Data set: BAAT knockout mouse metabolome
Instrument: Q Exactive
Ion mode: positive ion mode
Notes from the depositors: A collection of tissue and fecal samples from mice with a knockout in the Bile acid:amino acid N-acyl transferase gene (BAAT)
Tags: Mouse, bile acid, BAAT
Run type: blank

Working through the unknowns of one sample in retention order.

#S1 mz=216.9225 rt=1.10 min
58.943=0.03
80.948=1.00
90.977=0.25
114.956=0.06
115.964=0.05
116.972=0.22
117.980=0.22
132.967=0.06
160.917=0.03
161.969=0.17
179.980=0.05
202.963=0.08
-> Reads as salt cluster ion (C2H2O4ClNa4+).

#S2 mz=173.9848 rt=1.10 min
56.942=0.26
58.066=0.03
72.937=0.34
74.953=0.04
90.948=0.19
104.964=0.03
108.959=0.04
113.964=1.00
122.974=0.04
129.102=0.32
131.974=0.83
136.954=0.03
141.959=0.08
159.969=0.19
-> Reads as inorganic or metal-containing ion.

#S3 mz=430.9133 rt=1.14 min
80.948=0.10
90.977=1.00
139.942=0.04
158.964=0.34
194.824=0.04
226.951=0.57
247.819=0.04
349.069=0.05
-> Reads as salt cluster ion (C6H6O12Na7+).

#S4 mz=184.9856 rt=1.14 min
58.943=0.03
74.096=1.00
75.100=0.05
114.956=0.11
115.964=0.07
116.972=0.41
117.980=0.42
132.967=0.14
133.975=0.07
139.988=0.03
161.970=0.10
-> Reads as inorganic or metal-containing ion. A better scan would help confirm this.

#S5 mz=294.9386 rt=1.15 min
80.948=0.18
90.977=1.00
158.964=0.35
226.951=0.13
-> Reads as inorganic or metal-containing ion.

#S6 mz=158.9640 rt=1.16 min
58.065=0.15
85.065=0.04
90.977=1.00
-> Reads as inorganic or metal-containing ion. A better scan would help confirm this.

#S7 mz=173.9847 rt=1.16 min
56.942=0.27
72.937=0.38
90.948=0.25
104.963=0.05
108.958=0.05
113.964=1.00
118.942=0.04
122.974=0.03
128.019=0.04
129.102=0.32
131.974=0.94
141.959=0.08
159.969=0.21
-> Reads as inorganic or metal-containing ion.

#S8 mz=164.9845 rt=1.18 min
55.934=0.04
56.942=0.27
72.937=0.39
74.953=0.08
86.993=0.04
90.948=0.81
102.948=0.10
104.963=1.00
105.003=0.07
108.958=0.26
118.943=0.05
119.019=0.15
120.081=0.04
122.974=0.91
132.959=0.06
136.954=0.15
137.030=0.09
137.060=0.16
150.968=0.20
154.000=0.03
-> Reads as inorganic or metal-containing ion.

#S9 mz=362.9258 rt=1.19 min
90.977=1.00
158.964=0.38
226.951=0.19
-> Reads as inorganic or metal-containing ion.

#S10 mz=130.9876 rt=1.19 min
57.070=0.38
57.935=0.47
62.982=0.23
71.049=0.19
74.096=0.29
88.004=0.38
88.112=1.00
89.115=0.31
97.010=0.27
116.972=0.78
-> Reads as inorganic or metal-containing ion. A better scan would help confirm this.

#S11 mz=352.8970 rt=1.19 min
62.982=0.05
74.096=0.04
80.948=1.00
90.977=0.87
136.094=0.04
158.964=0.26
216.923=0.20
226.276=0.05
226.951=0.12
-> Reads as inorganic or metal-containing ion.

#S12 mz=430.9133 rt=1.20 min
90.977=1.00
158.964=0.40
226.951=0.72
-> Reads as inorganic or metal-containing ion.

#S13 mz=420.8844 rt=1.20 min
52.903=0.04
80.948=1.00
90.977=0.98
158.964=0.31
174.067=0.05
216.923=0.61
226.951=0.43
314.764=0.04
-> Reads as inorganic or metal-containing ion.

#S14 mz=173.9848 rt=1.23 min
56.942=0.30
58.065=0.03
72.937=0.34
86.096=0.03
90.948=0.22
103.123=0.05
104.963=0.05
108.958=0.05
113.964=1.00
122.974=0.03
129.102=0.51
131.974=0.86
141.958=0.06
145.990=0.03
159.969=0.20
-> Reads as inorganic or metal-containing ion.

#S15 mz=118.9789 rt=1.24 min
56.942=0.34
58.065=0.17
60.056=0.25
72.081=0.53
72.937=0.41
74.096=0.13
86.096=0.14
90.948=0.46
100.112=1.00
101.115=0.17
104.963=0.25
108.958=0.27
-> Reads as inorganic or metal-containing ion.

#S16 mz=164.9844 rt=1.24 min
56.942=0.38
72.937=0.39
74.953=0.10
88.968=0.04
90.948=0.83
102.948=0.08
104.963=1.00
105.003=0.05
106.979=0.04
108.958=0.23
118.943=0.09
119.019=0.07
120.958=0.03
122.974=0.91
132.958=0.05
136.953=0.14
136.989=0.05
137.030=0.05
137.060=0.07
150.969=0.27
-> Reads as inorganic or metal-containing ion.

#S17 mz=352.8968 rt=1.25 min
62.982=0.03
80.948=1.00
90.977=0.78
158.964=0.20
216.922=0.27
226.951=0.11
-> Reads as inorganic or metal-containing ion.

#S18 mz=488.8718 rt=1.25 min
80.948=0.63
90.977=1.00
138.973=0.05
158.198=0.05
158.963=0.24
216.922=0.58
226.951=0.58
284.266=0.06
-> Reads as inorganic or metal-containing ion.

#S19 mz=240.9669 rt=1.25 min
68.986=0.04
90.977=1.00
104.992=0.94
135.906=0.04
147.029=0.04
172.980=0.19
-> Reads as salt cluster ion (C4H5O6Na4+).
